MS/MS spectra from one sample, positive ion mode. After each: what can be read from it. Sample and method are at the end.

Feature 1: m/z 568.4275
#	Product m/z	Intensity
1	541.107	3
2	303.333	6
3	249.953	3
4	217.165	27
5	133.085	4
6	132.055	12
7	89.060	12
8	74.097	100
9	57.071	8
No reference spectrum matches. No confident formula. Small ions: 89.060 C4H9O2+, 74.097 C4H12N+. RT 683 s.

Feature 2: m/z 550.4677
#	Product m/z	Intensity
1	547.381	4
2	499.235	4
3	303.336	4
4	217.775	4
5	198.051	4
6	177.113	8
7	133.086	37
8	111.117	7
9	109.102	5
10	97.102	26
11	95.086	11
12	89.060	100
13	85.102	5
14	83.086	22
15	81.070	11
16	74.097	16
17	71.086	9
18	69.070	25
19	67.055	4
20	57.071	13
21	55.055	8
[M+NH4]+ of C30H60O7; a weak lead is CCCCCCCCC=CCCCCCCCCOCCOCCOCCOCCOCCOCCO or something close to it. Confidence 0.63. RT 685 s.
Candidates for C30H60O7 [M+NH4]+, with the chance of each: CCCCCCCCC=CCCCCCCCCOCCOCCOCCOCCOCCOCCO (0.63); none of these (0.37)
Fragment ions: 55.055 C4H7+; 57.071 C4H9+; 69.070 C5H9+; 71.086 C5H11+; 81.070 C6H9+; 83.086 C6H11+; 85.102 C6H13+; 95.086 C7H11+; 97.102 C7H13+; 109.102 C8H13+; 111.117 C8H15+

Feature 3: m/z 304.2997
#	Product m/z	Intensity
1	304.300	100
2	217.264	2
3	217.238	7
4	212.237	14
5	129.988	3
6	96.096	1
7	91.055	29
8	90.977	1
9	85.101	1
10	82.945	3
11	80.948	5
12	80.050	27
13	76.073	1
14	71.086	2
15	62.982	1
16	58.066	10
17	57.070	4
[M]+ of C21H38N; probably Benzododecinium, CCCCCCCCCCCC[N+](C)(C)Cc1ccccc1 or a near isomer. Confidence 0.70. RT 686 s.
Candidates for C21H38N [M]+, with the chance of each: Benzododecinium, CCCCCCCCCCCC[N+](C)(C)Cc1ccccc1 (0.70); Cetylpyridinium, CCCCCCCCCCCCCCCC[n+]1ccccc1 (0.06); none of these (0.24)
Fragment ions: 57.070 C4H9+; 58.066 C3H8N+; 71.086 C5H11+; 80.050 C5H6N+; 85.101 C6H13+; 91.055 C7H7+; 212.237 C14H30N+; 304.300 C21H38N+ precursor

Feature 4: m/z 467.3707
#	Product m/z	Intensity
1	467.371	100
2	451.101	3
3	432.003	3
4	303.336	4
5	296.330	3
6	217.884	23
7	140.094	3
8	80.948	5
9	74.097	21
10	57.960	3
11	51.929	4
Ion formula C26H52NaO5+; adduct and structure open. Another ion of the same compound would help confirm this. RT 687 s.

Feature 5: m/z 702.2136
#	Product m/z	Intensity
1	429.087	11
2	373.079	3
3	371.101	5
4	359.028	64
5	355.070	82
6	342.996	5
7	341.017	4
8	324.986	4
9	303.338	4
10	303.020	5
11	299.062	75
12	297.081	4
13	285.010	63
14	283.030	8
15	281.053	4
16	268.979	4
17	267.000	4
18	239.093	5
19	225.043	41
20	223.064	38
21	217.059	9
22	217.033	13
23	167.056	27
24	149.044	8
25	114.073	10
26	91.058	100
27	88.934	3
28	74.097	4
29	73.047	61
Reads as siloxane background ion. Confidence 0.95. RT 689 s.

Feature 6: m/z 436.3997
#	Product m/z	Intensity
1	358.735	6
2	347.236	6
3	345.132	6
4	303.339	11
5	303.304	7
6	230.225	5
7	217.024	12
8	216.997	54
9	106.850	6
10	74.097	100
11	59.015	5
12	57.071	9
Ion formula C24H54NO5+; adduct and structure open. Class: Organooxygen compounds. A better scan would help confirm this. Confidence 0.97. RT 691 s.
Fragment ions: 57.071 C4H9+; 303.304 C22H39+

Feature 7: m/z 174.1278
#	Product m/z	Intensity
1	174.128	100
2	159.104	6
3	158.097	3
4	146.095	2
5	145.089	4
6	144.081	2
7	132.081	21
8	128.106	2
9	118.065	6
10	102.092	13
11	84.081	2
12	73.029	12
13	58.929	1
Likely 2,2,4-Trimethyl-1,2-dihydroquinoline, CC1=CC(C)(C)Nc2ccccc21 (C12H15N, [M+H]+). Confidence 0.76. RT 692 s.
Candidates for C12H15N [M+H]+, with the chance of each: 2,2,4-Trimethyl-1,2-dihydroquinoline, CC1=CC(C)(C)Nc2ccccc21 (0.76); none of these (0.24)
Fragment ions: 84.081 C5H10N+; 118.065 C8H8N+; 132.081 C9H10N+; 144.081 C10H10N+; 145.089 C10H11N+•; 158.097 C11H12N+; 159.104 C11H13N+•; 174.128 C12H16N+ precursor

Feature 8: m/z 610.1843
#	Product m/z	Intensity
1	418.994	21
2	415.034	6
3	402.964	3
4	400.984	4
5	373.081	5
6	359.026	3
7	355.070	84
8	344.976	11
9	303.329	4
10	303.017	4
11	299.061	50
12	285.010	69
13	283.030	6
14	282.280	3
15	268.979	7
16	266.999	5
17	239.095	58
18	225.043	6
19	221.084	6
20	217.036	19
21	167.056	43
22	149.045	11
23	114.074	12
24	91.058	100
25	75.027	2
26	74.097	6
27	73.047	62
Reads as siloxane background ion. Confidence 0.95. RT 695 s.

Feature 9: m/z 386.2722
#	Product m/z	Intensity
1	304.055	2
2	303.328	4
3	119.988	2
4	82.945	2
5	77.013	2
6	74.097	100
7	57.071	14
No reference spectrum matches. Formula candidates: C21H40NO3S+, score 0.56. Top candidate: [M+H]+ of C21H39NO3S. Assuming C21H40NO3S+: fragment formulas: 74.097 C4H12N+, 57.071 C4H9+. RT 695 s.

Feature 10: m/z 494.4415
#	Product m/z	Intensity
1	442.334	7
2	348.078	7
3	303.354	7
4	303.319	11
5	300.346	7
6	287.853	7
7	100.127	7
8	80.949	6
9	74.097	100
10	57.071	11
Ion formula probably C27H60NO6+. Another ion of the same compound would help confirm this. Confidence 0.68. RT 696 s.
Fragment ions: 57.071 C4H9+; 74.097 C4H12N+

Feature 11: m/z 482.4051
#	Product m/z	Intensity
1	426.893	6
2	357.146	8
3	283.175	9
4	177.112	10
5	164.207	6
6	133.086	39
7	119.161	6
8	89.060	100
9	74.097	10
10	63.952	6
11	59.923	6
Likely formula C25H52O7 ([M+NH4]+, ion C25H56NO7+). Class: Organooxygen compounds. Confidence 0.90. RT 696 s.
Candidates for C25H52O7 [M+NH4]+, with the chance of each: CCCCCCCCCCCCCOCCOCCOCCOCCOCCOCCO (0.28); CCCCCCCCCCCC(C)OCCOCCOCCOCCOCCOCCO (in silico) (0.06); none of these (0.66)

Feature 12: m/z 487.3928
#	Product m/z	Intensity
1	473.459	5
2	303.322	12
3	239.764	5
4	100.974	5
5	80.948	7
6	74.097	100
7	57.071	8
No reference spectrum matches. Formula candidates: C27H55N2O3S+, score 0.12. Small ions: 74.097 C4H12N+. RT 696 s.

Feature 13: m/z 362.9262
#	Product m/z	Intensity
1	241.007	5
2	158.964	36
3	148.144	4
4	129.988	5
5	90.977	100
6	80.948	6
Reads as inorganic or metal-containing ion. Confidence 0.80. RT 705 s.

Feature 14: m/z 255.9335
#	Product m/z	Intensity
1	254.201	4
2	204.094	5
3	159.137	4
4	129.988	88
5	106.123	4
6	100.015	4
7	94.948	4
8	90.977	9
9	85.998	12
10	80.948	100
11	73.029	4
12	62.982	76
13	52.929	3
Reads as inorganic or metal-containing ion. Confidence 0.80. RT 715 s.

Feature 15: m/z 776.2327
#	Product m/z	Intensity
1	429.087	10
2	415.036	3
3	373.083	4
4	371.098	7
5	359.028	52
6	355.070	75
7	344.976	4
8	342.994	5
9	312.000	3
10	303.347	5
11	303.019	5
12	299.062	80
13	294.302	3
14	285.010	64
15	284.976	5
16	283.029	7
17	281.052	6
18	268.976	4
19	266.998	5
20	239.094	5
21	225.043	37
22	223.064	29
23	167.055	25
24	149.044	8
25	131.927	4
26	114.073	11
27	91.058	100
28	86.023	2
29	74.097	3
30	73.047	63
Reads as siloxane background ion. Confidence 0.95. RT 718 s.

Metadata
Source given for the study: environmental samples
MS platform: Q Exactive
Material: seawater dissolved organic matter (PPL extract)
Setting: CTD cast seawater
Method: LC-MS/MS positive mode, Q Exactive
Data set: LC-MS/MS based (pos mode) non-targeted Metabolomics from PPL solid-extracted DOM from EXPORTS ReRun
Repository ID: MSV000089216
